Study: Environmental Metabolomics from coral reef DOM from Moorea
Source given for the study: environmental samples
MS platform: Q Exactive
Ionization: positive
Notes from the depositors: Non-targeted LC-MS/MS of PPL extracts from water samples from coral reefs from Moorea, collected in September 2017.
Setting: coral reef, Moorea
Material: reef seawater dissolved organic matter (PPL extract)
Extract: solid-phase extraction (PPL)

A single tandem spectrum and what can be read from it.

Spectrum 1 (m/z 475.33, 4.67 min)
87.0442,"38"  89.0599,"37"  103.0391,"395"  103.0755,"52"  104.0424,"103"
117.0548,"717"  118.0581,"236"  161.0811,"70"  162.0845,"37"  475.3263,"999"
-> Small ions: 161.0811 C7H13O4+, 117.0548 C5H9O3+, 103.0755 C5H11O2+, 103.0391 C4H7O3+, 89.0599 C4H9O2+, 87.0442 C4H7O2+. No confident formula. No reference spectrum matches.
